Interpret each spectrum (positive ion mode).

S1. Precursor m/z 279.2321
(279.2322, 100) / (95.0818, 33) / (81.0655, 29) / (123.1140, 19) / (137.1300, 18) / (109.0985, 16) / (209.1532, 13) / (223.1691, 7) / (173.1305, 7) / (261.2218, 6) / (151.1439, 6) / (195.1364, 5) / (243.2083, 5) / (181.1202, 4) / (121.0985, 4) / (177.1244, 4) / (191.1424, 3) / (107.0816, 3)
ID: The ion is C18H31O2+. This scan alone may not settle the call. Some main peaks are unassigned, so the spectrum may be mixed. RT 267 s.

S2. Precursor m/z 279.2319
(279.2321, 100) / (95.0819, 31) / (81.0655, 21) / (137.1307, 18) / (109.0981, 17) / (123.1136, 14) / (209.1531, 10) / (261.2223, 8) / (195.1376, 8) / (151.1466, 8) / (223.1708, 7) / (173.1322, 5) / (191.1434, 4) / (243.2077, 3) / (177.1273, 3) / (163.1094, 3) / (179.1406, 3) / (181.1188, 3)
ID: The ion is C18H31O2+. This scan alone may not settle the call. RT 268 s.

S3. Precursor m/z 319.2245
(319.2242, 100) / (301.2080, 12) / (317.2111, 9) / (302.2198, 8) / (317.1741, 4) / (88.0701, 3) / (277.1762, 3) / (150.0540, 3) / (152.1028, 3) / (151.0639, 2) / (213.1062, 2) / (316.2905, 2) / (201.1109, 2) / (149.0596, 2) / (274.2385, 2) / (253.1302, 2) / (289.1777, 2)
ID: Tentative composition C20H31O3+. This scan alone may not settle the call. RT 268 s.

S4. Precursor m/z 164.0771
(105.0297, 100) "C2H5N2O3+ (loss of CH5N3)" / (164.0775, 46) "precursor" / (106.0333, 5) / (104.9447, 2)
ID: Tentative composition C3H10N5O3+. RT 270 s.

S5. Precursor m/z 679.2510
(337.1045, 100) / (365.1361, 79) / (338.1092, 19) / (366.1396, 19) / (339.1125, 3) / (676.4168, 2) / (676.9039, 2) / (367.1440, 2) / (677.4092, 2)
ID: Tentative composition C38H40NaO10+. This ion alone may not settle the call. RT 270 s.

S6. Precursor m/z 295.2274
(277.2149, 100) "C18H29O2+ (loss of H2O)" / (179.1404, 79) "C12H19O+" / (278.2179, 48) / (99.0759, 29) / (295.2257, 26) "precursor" / (189.1140, 23) / (151.1105, 16) "C10H15O+" / (125.0942, 16) "C8H13O+" / (259.2039, 13) "C18H27O+ (loss of 2 H2O)" / (153.1263, 13) "C10H17O+" / (293.2061, 12) / (121.0975, 12) / (235.1682, 12) "C15H23O2+ (loss of C3H8O)" / (195.1333, 12) / (231.2112, 12) "C17H27+ (loss of CH2O2 + H2O)" / (149.1287, 10) / (81.0661, 10) / (93.0666, 10)
ID: The ion is C18H31O3+. This scan alone may not settle the call. RT 271 s.

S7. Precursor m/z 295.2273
(277.2163, 100) "C18H29O2+ (loss of H2O)" / (151.1100, 36) "C10H15O+" / (278.2201, 22) / (249.2213, 9) "C17H29O+ (loss of CH2O2)" / (259.2064, 7) "C18H27O+ (loss of 2 H2O)" / (161.1304, 7) "C12H17+" / (231.2109, 7) "C17H27+ (loss of CH2O2 + H2O)" / (147.1150, 7) "C11H15+" / (133.0989, 6) "C10H13+" / (295.2259, 5) "precursor" / (109.0976, 5) / (153.0897, 5) "C9H13O2+" / (152.1135, 5) / (207.1354, 4) "C13H19O2+ (loss of C5H12O)" / (165.1251, 4) "C11H17O+" / (163.1470, 4) "C12H19+" / (81.0643, 4) / (179.1425, 4)
ID: A weak lead: FA 18:3;O, C18H30O3, [M+H]+. RT 274 s.

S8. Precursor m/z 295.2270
(277.2163, 100) "C18H29O2+ (loss of H2O)" / (151.1100, 28) "C10H15O+" / (278.2199, 22) / (249.2209, 9) "C17H29O+ (loss of CH2O2)" / (231.2106, 7) "C17H27+ (loss of CH2O2 + H2O)" / (259.2047, 6) "C18H27O+ (loss of 2 H2O)" / (161.1321, 4) "C12H17+" / (147.1143, 4) / (295.2262, 4) "precursor" / (153.0890, 4) / (133.0990, 3) / (165.1259, 3) / (207.1364, 3) / (149.1304, 3) / (109.0983, 3) / (152.1131, 3) / (241.1942, 3) / (179.1417, 3)
ID: A weak lead: FA 18:3;O, C18H30O3, [M+H]+. RT 275 s.

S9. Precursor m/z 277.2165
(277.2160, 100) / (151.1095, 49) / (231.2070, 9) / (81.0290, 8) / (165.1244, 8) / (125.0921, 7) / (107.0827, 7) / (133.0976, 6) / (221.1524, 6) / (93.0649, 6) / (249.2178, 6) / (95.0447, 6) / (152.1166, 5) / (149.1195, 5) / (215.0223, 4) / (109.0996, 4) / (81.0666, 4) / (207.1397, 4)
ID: The ion is C18H29O2+. This scan alone may not settle the call. RT 275 s.

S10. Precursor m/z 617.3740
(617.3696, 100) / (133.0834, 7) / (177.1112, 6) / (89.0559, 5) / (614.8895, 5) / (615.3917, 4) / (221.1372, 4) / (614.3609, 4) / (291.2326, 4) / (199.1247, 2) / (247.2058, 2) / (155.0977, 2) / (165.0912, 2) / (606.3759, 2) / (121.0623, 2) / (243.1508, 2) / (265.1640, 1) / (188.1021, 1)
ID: Tentative composition C28H57O14+. This scan alone may not settle the call. RT 279 s.

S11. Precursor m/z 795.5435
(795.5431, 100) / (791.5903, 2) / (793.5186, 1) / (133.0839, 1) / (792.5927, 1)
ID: Tentative composition C39H80NaO14+. This ion alone may not settle the call. RT 288 s.

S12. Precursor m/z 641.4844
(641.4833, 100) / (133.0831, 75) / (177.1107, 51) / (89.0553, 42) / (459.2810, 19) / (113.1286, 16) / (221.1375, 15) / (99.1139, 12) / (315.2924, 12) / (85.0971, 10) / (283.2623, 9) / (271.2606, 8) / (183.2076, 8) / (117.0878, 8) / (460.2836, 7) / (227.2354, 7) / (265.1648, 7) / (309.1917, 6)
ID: Tentative composition C33H69O11+. This scan alone may not settle the call. RT 291 s.

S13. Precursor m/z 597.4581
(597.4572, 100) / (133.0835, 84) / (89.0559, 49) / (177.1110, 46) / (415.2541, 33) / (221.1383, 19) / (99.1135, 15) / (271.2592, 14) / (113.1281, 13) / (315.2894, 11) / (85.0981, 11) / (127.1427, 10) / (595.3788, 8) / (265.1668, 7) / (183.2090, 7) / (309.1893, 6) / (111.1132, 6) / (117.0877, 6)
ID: C31H65O10+; most likely C31H64O10 as [M+H]+. No structure assigned. RT 291 s.

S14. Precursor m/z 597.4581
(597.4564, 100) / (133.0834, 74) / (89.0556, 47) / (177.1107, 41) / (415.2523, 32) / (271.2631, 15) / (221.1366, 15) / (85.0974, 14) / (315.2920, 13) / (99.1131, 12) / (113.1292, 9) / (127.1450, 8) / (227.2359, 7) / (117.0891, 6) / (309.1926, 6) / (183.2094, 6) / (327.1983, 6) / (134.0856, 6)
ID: C31H65O10+; most likely C31H64O10 as [M+H]+. No structure assigned. RT 292 s.

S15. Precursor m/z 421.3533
(421.3527, 100) "precursor" / (239.1486, 83) "C10H23O6+" / (133.0838, 73) / (89.0557, 40) / (85.0957, 23) / (177.1099, 20) / (240.1529, 12) / (113.1279, 12) / (315.2917, 8) / (127.1453, 8) / (99.1132, 7) / (195.1238, 5) "C8H19O5+" / (151.0937, 5) / (134.0846, 5) / (271.2654, 4) / (221.1379, 4) / (125.1284, 4) / (86.0995, 3)
ID: C23H49O6+; most likely C23H48O6 as [M+H]+. No structure assigned. This scan alone may not settle the call. RT 294 s.
Candidates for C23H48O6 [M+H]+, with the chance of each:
- 32% 2-[2-[2-[2-(2-tridecoxyethoxy)ethoxy]ethoxy]ethoxy]ethanol, CCCCCCCCCCCCCOCCOCCOCCOCCOCCO
- 4% CCCCCCCC(CCCCC)OCCOCCOCCOCCOCCO
- 4% CCCCCCCCC(CCCC)OCCOCCOCCOCCOCCO
- 60% not listed

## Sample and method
Species: Homo sapiens
Acquired on: maXis
Material: skin
Clinical group: healthy
Study: DrugMetabolism
Keywords: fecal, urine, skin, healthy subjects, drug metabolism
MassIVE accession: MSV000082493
